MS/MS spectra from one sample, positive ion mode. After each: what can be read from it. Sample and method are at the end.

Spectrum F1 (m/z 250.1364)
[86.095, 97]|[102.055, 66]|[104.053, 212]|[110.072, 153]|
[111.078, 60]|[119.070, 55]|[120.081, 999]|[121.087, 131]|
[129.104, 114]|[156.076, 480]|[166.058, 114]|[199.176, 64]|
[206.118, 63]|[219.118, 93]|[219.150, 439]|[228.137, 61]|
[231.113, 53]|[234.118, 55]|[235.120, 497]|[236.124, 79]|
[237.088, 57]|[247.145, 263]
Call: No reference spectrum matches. No confident formula. By mass alone: 129.104 C6H13N2O+, 102.055 C4H8NO2+, 86.095 C5H12N+. Retention time: 1.4 min.

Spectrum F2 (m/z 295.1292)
[86.095, 118] <C5H12N+>|[110.069, 85]|[116.073, 153]|[120.082, 333] <C8H10N+>|
[121.083, 88]|[136.077, 106] <C8H10NO+>|[166.086, 849] <C9H12NO2+>|[186.092, 151] <C12H12NO+>|
[187.108, 374] <C8H15N2O3+>|[202.081, 116]|[219.161, 141]|[229.113, 102]|
[232.092, 134]|[244.132, 76]|[247.083, 89]|[247.154, 92]|
[278.097, 94]|[285.122, 111]|[286.142, 85]|[293.118, 127]|
[293.155, 165]|[295.131, 999] <C14H19N2O5+ (precursor)>
Call: Tentatively Glutamylphenylalanine, NC(CCC(=O)NC(Cc1ccccc1)C(=O)O)C(=O)O (C14H18N2O5, [M+H]+). Class: Carboxylic acids and derivatives. Retention time: 1.5 min.
Structure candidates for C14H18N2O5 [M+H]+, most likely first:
Glutamylphenylalanine, NC(CCC(=O)NC(Cc1ccccc1)C(=O)O)C(=O)O, p=57%
CC(=O)NC(CO)C(=O)NC(Cc1ccccc1)C(=O)O, p=7%
4-amino-4-[(1-carboxy-2-phenylethyl)carbamoyl]butanoic acid, NC(CCC(=O)O)C(=O)NC(Cc1ccccc1)C(=O)O, p=5%
other, p=31%

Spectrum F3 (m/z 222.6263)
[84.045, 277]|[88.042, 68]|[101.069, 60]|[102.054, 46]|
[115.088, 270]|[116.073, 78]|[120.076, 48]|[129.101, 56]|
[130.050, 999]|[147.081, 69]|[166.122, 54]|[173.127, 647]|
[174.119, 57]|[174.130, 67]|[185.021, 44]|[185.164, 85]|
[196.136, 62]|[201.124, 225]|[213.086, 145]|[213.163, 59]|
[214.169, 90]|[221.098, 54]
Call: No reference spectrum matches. No confident formula. Retention time: 1.5 min.

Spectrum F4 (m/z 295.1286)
[86.094, 58] <C5H12N+>|[110.061, 81] <C6H8NO+>|[120.081, 516] <C8H10N+>|[129.105, 61]|
[166.086, 686] <C9H12NO2+>|[167.090, 173]|[186.089, 69]|[187.105, 201]|
[202.090, 104]|[227.124, 63]|[229.116, 76] <C10H17N2O4+ (C4H2O lost)>|[232.096, 110] <C13H14NO3+ (CH5NO2 lost)>|
[244.155, 60]|[247.102, 71]|[249.123, 72] <C13H17N2O3+ (CH2O2 lost)>|[262.143, 74]|
[276.162, 61]|[278.106, 135]|[285.119, 129]|[293.114, 91]|
[293.152, 237]|[295.131, 999] <C14H19N2O5+ (precursor)>
Call: Tentatively Glutamylphenylalanine, NC(CCC(=O)NC(Cc1ccccc1)C(=O)O)C(=O)O (C14H18N2O5, [M+H]+). Retention time: 1.5 min.
Structure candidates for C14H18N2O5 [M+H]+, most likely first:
Glutamylphenylalanine, NC(CCC(=O)NC(Cc1ccccc1)C(=O)O)C(=O)O, p=61%
other, p=39%

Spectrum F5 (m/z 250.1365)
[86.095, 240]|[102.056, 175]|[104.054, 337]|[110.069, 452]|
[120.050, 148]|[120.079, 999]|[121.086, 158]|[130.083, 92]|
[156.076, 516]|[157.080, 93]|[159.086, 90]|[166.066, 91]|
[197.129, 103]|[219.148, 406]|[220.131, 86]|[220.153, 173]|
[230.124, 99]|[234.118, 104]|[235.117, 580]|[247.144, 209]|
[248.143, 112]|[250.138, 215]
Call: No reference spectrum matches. No confident formula. By mass alone: 86.095 C5H12N+. Possible markers: 86.095 (leucine or isoleucine immonium). Retention time: 1.5 min.

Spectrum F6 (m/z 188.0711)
[118.071, 57]|[129.070, 63] <C10H9+ (CHNO2 lost)>|[140.053, 29]|[142.071, 76]|
[144.081, 61] <C10H10N+ (CO2 lost)>|[146.059, 210] <C9H8NO+ (C2H2O lost)>|[170.052, 67]|[172.120, 70]|
[175.069, 24]|[188.072, 999] <C11H10NO2+ (precursor)>
Call: Tentative composition C11H10NO2+. Retention time: 1.5 min.

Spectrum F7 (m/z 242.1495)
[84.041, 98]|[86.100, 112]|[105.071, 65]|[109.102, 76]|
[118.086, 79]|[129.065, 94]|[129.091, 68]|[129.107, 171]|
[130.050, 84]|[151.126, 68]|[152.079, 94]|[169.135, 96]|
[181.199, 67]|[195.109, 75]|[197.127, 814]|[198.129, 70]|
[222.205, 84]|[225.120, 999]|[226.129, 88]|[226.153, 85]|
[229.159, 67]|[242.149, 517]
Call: Tentative composition C11H20N3O3+. A better scan would help confirm this. Retention time: 1.5 min.

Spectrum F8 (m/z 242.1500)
[86.096, 42] <C5H12N+>|[97.075, 43] <C5H9N2+>|[105.069, 40] <C8H9+>|[114.077, 40]|
[130.083, 48]|[147.083, 52]|[169.132, 76] <C9H17N2O+ (C2H3NO2 lost)>|[185.088, 43]|
[195.893, 39]|[196.087, 38]|[197.127, 395] <C10H17N2O2+ (CH3NO lost)>|[198.129, 80]|
[207.042, 49]|[207.096, 42]|[215.137, 70] <C10H19N2O3+ (HCN lost)>|[216.148, 50]|
[219.094, 48]|[225.050, 39]|[225.122, 999] <C11H17N2O3+ (NH3 lost)>|[226.127, 185]|
[227.090, 48]|[242.150, 470] <C11H20N3O3+ (precursor)>
Call: [M+H]+ of C11H19N3O3; a weak lead is CC(C)CC1NC(=O)C(CCC(N)=O)NC1=O or something close to it. Retention time: 1.5 min.
Structure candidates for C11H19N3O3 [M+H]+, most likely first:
CC(C)CC1NC(=O)C(CCC(N)=O)NC1=O, p=69%
other, p=31%

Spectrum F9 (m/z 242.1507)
[86.097, 76] <C5H12N+>|[87.096, 33]|[129.066, 53] <C5H9N2O2+>|[130.058, 39]|
[147.073, 37]|[167.115, 43]|[169.132, 60] <C9H17N2O+ (C2H3NO2 lost)>|[175.117, 40]|
[181.106, 36]|[194.133, 30]|[197.128, 334] <C10H17N2O2+ (CH3NO lost)>|[215.142, 90]|
[223.111, 35]|[225.124, 999] <C11H17N2O3+ (NH3 lost)>|[226.125, 69]|[242.149, 348] <C11H20N3O3+ (precursor)>
Call: [M+H]+ of C11H19N3O3; a weak lead is CC(C)CC1NC(=O)C(CCC(N)=O)NC1=O or something close to it. Retention time: 1.6 min.
Structure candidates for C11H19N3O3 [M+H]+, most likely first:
CC(C)CC1NC(=O)C(CCC(N)=O)NC1=O, p=69%
other, p=31%

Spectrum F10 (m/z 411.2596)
[147.075, 53] <C5H11N2O3+>|[213.124, 804] <C10H17N2O3+>|[214.127, 91]|[244.129, 999] <C10H18N3O4+>|
[411.258, 44] <C20H35N4O5+ (precursor)>
Call: Likely CC(C)C(N)C(=O)NC(C(=O)N1CCCC1C(=O)N1CCCC1C(=O)O)C(C)C or a close isomer (C20H34N4O5, [M+H]+). Retention time: 1.6 min.
Structure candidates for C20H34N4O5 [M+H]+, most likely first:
CC(C)C(N)C(=O)NC(C(=O)N1CCCC1C(=O)N1CCCC1C(=O)O)C(C)C, p=74%
other, p=26%

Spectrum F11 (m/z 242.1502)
[86.096, 36]|[129.068, 61] <C10H9+>|[147.073, 64]|[169.139, 34]|
[197.126, 507]|[225.122, 999] <C11H17N2O3+ (NH3 lost)>|[226.124, 61]|[242.150, 441] <C11H20N3O3+ (precursor)>
Call: Ion C11H20N3O3+, likely [M+H]+ of C11H19N3O3; structure open. A better scan would help confirm this. Retention time: 1.6 min.

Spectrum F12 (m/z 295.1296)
[86.096, 173] <C5H12N+>|[120.079, 413] <C8H10N+>|[136.075, 75] <C8H10NO+>|[166.087, 999] <C9H12NO2+>|
[167.062, 71] <C11H7N2+>|[167.087, 176] <C13H11+>|[182.087, 56]|[185.051, 63]|
[186.090, 107] <C12H12NO+>|[193.101, 66]|[195.076, 52] <C9H11N2O3+>|[201.105, 106]|
[204.057, 52]|[232.094, 93]|[247.087, 116]|[247.108, 79] <C13H15N2O3+ (CH4O2 lost)>|
[248.109, 85]|[277.123, 71]|[278.114, 121]|[293.113, 159]|
[293.162, 105]|[295.130, 776] <C14H19N2O5+ (precursor)>
Call: Tentatively Glutamylphenylalanine, NC(CCC(=O)NC(Cc1ccccc1)C(=O)O)C(=O)O (C14H18N2O5, [M+H]+). Retention time: 1.6 min.
Structure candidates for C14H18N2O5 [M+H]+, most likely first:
Glutamylphenylalanine, NC(CCC(=O)NC(Cc1ccccc1)C(=O)O)C(=O)O, p=59%
other, p=41%

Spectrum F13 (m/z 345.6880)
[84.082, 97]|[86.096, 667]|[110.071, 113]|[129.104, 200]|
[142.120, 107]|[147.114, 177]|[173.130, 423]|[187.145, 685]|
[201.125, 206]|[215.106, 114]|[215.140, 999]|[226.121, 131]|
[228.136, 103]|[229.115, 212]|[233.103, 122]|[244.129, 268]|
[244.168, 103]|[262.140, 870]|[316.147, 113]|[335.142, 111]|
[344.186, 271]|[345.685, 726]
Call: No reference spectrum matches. No confident formula. By mass alone: 86.096 C5H12N+, 84.082 C5H10N+. Possible markers: 86.096 (leucine or isoleucine immonium). Retention time: 1.6 min.

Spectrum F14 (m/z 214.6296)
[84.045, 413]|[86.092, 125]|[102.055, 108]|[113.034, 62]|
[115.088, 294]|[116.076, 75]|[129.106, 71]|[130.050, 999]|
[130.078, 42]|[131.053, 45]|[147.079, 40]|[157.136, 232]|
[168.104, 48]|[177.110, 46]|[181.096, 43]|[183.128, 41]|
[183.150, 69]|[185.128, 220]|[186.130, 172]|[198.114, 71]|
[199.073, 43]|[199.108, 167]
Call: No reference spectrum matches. No confident formula. Retention time: 1.6 min.

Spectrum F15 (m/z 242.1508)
[86.100, 80]|[147.078, 52] <C5H11N2O3+ (C6H9N lost)>|[197.129, 535] <C10H17N2O2+ (CH3NO lost)>|[198.131, 51]|
[215.142, 34]|[225.123, 999] <C11H17N2O3+ (NH3 lost)>|[226.127, 119]|[242.151, 484] <C11H20N3O3+ (precursor)>
Call: Tentative composition C11H20N3O3+. A better scan would help confirm this. Retention time: 1.6 min.

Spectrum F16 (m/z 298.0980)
[86.101, 37]|[129.102, 47] <C6H13N2O+>|[136.030, 45]|[136.061, 999] <C5H6N5+>|
[137.067, 61]|[147.118, 47]|[163.046, 48]|[166.081, 45]|
[167.054, 36]|[167.093, 42] <C7H11N4O+>|[181.066, 38]|[182.064, 52] <C9H12NOS+>|
[199.179, 82]|[201.118, 36]|[227.164, 35]|[229.144, 64]|
[244.119, 53]|[244.164, 155]|[251.152, 43]|[280.103, 36]|
[296.113, 64]|[298.097, 823] <C11H16N5O3S+ (precursor)>
Call: [M+H]+ of C11H15N5O3S; a weak lead is 5'-methylthioadenosine, CSCC1OC(n2cnc3c(N)ncnc32)C(O)C1O or something close to it. Retention time: 1.6 min.
Structure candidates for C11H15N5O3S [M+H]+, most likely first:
5'-methylthioadenosine, CSCC1OC(n2cnc3c(N)ncnc32)C(O)C1O, p=25%
CSC1C(O)C(CO)OC1n1cnc2c(N)ncnc21, p=9%
other, p=66%

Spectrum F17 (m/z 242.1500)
[86.097, 53] <C5H12N+>|[129.066, 53] <C5H9N2O2+>|[129.103, 50] <C6H13N2O+>|[197.128, 421] <C10H17N2O2+ (CH3NO lost)>|
[198.131, 53]|[215.135, 41]|[225.123, 999] <C11H17N2O3+ (NH3 lost)>|[226.122, 116]|
[242.151, 463] <C11H20N3O3+ (precursor)>
Call: Likely CC(C)CC1NC(=O)C(CCC(N)=O)NC1=O or a close isomer (C11H19N3O3, [M+H]+). Class: Carboxylic acids and derivatives. Retention time: 1.6 min.
Structure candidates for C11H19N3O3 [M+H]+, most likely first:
CC(C)CC1NC(=O)C(CCC(N)=O)NC1=O, p=71%
other, p=29%

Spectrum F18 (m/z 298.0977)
[86.096, 56] <C5H12N+>|[129.104, 32]|[132.103, 33]|[136.062, 999] <C5H6N5+>|
[137.062, 41]|[167.097, 42]|[199.176, 57]|[227.175, 30]|
[244.165, 116]|[296.131, 71]|[296.168, 50]|[298.097, 688] <C11H16N5O3S+ (precursor)>
Call: Tentatively 5'-methylthioadenosine, CSCC1OC(n2cnc3c(N)ncnc32)C(O)C1O (C11H15N5O3S, [M+H]+). A better scan would help confirm this. Retention time: 1.6 min.
Structure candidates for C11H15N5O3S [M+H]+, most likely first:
5'-methylthioadenosine, CSCC1OC(n2cnc3c(N)ncnc32)C(O)C1O, p=53%
CSC1C(O)C(CO)OC1n1cnc2c(N)ncnc21, p=13%
CC1(n2cnc3c(N)ncnc32)OC(CO)C(O)C1S, p=4%
CC(O)C1OC(n2cnc3c(N)ncnc32)C(S)C1O, p=3%
other, p=27%

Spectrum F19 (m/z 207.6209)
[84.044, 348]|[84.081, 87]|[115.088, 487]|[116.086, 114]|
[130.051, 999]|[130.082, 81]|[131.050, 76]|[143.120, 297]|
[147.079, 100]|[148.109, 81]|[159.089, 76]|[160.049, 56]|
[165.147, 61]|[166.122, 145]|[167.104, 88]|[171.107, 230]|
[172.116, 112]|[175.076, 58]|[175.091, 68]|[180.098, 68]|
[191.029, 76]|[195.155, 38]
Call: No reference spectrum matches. No confident formula. Retention time: 1.7 min.

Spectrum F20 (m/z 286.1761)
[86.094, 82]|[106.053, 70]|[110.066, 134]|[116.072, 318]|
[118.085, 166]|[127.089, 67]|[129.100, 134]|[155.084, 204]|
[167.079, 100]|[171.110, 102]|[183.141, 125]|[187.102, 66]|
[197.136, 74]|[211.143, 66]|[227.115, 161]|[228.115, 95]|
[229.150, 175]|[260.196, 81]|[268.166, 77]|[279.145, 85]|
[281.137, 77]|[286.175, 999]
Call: Composition C13H24N3O4+; not identified further. A better scan would help confirm this. Retention time: 1.8 min.

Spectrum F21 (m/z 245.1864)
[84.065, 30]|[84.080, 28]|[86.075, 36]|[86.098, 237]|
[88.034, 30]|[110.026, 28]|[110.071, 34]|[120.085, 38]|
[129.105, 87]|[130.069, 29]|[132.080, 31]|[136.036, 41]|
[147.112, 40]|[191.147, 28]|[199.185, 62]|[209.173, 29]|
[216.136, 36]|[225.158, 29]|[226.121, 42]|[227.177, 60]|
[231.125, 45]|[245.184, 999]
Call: Composition C12H25N2O3+; not identified further. A better scan would help confirm this. Retention time: 1.9 min.

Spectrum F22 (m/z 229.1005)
[125.071, 82] <C6H9N2O+>|[153.103, 34]|[181.097, 999] <C9H13N2O2+ (CH4S lost)>|[182.098, 114]|
[229.101, 957] <C10H17N2O2S+ (precursor)>
Call: [M+H]+ of C10H16N2O2S; a weak lead is cyclo(methionylpropyl), CSCCC1NC(=O)C2CCCN2C1=O or something close to it. Retention time: 2.1 min.
Structure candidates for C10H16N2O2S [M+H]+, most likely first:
cyclo(methionylpropyl), CSCCC1NC(=O)C2CCCN2C1=O, p=60%
other, p=40%

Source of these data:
Species: Staphylococcus warneri
Instrument: maXis
Preparation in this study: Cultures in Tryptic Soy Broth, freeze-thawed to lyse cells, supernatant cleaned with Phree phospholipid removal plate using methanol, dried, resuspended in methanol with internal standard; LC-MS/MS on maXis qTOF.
Setting: healthy human skin isolate
Medium: Tryptic Soy Broth
Extract: methanol
Material: bacterial culture supernatant extract
Dataset: Staphylococcus healthy skin isolates
